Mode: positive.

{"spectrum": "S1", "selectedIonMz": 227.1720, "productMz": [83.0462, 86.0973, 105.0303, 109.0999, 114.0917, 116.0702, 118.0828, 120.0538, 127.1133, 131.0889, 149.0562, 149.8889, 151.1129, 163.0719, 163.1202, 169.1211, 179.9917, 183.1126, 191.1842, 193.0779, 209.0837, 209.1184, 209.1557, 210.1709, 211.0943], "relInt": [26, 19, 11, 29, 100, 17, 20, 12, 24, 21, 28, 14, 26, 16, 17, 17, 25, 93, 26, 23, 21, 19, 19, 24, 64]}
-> Possibly a dimer of the ion at 114.0917. Fragments with one fitting formula: 86.0973 C5H12N+. Possible markers: 86.0973 (leucine or isoleucine immonium). Eluted at 1.5 min.

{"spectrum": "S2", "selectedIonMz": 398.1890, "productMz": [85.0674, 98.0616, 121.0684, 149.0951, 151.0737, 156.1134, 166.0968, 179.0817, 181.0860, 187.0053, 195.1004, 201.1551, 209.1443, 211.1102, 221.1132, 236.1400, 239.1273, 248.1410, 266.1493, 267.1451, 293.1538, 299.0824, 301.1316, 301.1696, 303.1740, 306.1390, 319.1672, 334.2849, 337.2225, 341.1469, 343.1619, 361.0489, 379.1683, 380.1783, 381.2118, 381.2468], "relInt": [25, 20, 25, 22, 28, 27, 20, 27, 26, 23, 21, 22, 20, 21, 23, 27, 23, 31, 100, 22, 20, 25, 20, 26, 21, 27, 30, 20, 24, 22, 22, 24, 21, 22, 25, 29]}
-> Mass differences fit H2O to 380.1783, C5H8O4 to 266.1493, C6H10O5 to 236.1400. Eluted at 2.8 min.

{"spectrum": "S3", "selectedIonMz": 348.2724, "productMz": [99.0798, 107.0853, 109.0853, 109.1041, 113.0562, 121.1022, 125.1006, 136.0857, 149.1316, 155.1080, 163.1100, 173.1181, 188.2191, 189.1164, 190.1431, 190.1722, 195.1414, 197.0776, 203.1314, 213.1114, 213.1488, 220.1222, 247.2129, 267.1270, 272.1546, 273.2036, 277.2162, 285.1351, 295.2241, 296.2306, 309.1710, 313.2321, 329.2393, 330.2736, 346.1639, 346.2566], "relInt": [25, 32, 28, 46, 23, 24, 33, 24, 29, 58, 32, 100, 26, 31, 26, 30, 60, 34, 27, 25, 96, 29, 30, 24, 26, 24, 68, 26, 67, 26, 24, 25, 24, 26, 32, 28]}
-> Best ion formula, uncertain: C18H38NO5+. Some main peaks are unassigned, so the spectrum may be mixed. Eluted at 4.2 min.

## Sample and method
Organism or sample type: Homo sapiens
Acquired on: maXis
Time: Week 12
Clinical group: healthy
Method: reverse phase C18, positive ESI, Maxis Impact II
Material: skin swab, upper back
Dataset: Lululemon clothes study
Tags: clothes, beauty
